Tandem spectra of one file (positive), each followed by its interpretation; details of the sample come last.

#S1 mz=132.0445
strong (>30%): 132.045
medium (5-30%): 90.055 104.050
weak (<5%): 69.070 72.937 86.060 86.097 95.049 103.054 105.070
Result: Ion formula C8H6NO+; adduct and structure open. Another ion of the same compound would help confirm this. Observed at 0.9 min.

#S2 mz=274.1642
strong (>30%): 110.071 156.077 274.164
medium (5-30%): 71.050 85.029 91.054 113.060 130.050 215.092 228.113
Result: Tentative composition C13H24NO5+. Observed at 1.0 min.

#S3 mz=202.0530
strong (>30%): 81.070 [C6H9+] 184.043 [C8H10NO2S+ (loss of H2O)]
medium (5-30%): 76.040 [C2H6NO2+] 99.081 [C6H11O+] 101.060 [C5H9O2+] 111.044 [C6H7O2+ (loss of C2H5NOS)] 127.076 [C7H11O2+ (loss of CHNOS)] 156.102 184.097 184.133
Result: Likely formula C8H11NO3S ([M+H]+, ion C8H12NO3S+). Confidence 0.77. Observed at 0.9 min.

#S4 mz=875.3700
strong (>30%): 126.055 [C6H8NO2+] 186.076 [C8H12NO4+] 204.087 [C8H14NO5+] 219.134 [C9H19N2O4+]
medium (5-30%): 60.045 [C2H6NO+] 84.045 [C4H6NO+] 132.102 [C6H14NO2+] 138.055 [C7H8NO2+] 144.066 [C6H10NO3+] 274.092 [C11H16NO7+]
Result: Tentative composition C40H55N6O16+. Another ion of the same compound would help confirm this. Confidence 0.61. Observed at 1.0 min.

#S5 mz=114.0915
strong (>30%): 69.070 [C5H9+ (loss of CH3NO)] 72.081 [C4H10N+ (loss of C2H2O)]
medium (5-30%): 55.055 [C4H7+ (loss of C2H5NO)] 71.050 [C4H7O+ (loss of C2H5N)] 73.065 [C4H9O+ (loss of C2H3N)] 86.071 114.091 [C6H12NO+ (precursor)]
weak (<5%): 67.055 72.937 97.065
Result: Likely formula C6H11NO ([M+H]+, ion C6H12NO+). Confidence 0.76. Observed at 1.0 min.

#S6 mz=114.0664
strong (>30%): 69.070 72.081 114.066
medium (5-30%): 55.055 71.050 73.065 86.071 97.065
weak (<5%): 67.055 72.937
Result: Tentative composition C4H8N3O+. The call may need more than this one scan. Some main peaks are unassigned, so the spectrum may be mixed. Observed at 0.9 min.

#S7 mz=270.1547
strong (>30%): 89.060 [C4H9O2+] 103.039 [C4H7O3+] 121.086 [C5H13O3+] 130.050 [C5H8NO3+] 133.086 [C6H13O3+] 140.017 148.112 182.027 207.123 [C9H19O5+ (loss of CH5NO2)] 253.128 [C10H21O7+ (loss of NH3)]
Result: Tentative composition C10H24NO7+. Confidence 0.55. Observed at 1.0 min.

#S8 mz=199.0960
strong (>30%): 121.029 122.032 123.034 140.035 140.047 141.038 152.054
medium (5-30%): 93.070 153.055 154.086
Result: Ion formula C10H15O4+; adduct and structure open. This scan alone may not settle the call. Some main peaks are unassigned, so the spectrum may be mixed. Observed at 1.0 min.

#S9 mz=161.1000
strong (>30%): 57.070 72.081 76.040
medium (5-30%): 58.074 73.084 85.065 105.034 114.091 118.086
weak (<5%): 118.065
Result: Likely formula C7H13NO3 ([M+H]+, ion C7H14NO3+). Class: Carboxylic acids and derivatives. The selected precursor is its M+1 isotope peak. Confidence 0.91. Observed at 1.0 min.

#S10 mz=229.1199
strong (>30%): 70.066 [C4H8N+] 72.081 [C4H10N+] 84.045 [C4H6NO+] 86.097 [C5H12N+] 116.071 [C5H10NO2+] 118.086 [C5H12NO2+] 155.118 [C8H15N2O+ (loss of C2H2O3)] 183.113 [C9H15N2O2+ (loss of CH2O2)]
medium (5-30%): 115.050 [C4H7N2O2+] 138.092 [C8H12NO+ (loss of C2H5NO3)]
Result: Likely formula C10H16N2O4 ([M+H]+, ion C10H17N2O4+). Class: Carboxylic acids and derivatives. Confidence 0.85. Observed at 1.0 min.
Ranked candidates for C10H16N2O4 [M+H]+: Pyroglutamylvaline, CC(C)C(NC(=O)C1CCC(=O)N1)C(=O)O (0.23); Hydroxyprolyl-Proline, O=C(O)C1CCCN1C(=O)C1CC(O)CN1 (0.03); CC(C)C(N)C(=O)N1C(=O)CCC1C(=O)O (0.03); other (0.71)

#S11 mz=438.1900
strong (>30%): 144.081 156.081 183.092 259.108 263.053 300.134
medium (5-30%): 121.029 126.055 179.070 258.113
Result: By mass alone: 156.081 C11H10N+, 144.081 C10H10N+, 126.055 C6H8NO2+. Observed at 1.0 min.

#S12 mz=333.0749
strong (>30%): 141.012 [C5H5N2OS+] 169.007 [C6H5N2O2S+] 201.033 [C7H9N2O3S+ (*n1cc(CC(=O)OC)c(=O)[nH]c1=S)]
medium (5-30%): 72.081 [C4H10N+] 85.029 [C4H5O2+] 153.055 [C8H9O3+] 156.102 [C8H14NO2+] 157.050 [C7H9O4+] 158.118 187.108 [C8H15N2O3+]
Result: Likely COC(=O)Cc1cn(C2OC(CO)C(O)C2O)c(=S)[nH]c1=O (C12H16N2O7S, [M+H]+). Class: Pyrimidine nucleosides. Confidence 0.73. Observed at 1.0 min.
Ranked candidates: COC(=O)Cc1cn(C2OC(CO)C(O)C2O)c(=S)[nH]c1=O as [M+H]+ (0.73); COC(=O)CSc1[nH]c(=O)cc[n+]1C1OC(CO)C(O)C1O as [M+H]+ (0.04); other (0.23)

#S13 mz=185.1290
strong (>30%): 126.091 [C7H12NO+ (loss of C2H5NO)]
medium (5-30%): 98.060 [C5H8NO+ (loss of C4H9NO)] 100.076 [C5H10NO+ (loss of C4H7NO)] 125.108 [C7H13N2+ (loss of C2H4O2)] 143.118 [C7H15N2O+ (loss of C2H2O)] 185.129 [C9H17N2O2+ (precursor)]
weak (<5%): 83.086 109.065 125.060 153.055
Result: [M+H]+ of C9H16N2O2; a weak lead is N-[3-(2-oxopyrrolidin-1-yl)propyl]acetamide, CC(=O)NCCCN1CCCC1=O or something close to it. Class: Pyrrolidines. Confidence 0.52. Observed at 0.9 min.
Ranked candidates for C9H16N2O2 [M+H]+: N-[3-(2-oxopyrrolidin-1-yl)propyl]acetamide, CC(=O)NCCCN1CCCC1=O (0.45); other (0.55)

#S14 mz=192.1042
strong (>30%): 75.027 [C3H7S+] 128.107 [C7H14NO+ (loss of CH4OS)]
medium (5-30%): 57.070 [C4H9+] 108.048 [C3H10NOS+ (loss of C5H8O)] 133.065 144.066 146.060 192.103
weak (<5%): 107.049 126.055
Result: Tentative composition C8H18NO2S+. Confidence 0.71. Observed at 1.0 min.

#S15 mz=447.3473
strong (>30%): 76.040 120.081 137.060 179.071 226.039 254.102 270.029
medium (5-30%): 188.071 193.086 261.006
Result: By mass alone: 120.081 C8H10N+, 76.040 C2H6NO2+. Observed at 1.0 min.

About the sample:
Organism: Homo sapiens
Instrument: Q Exactive
Clinical group: healthy
Extract: methanol
Material: urine
Method: C18 positive ESI, Q Exactive
Dataset: Amerindians UrbanizationGradient
Keywords: feces, urine, skin, urban
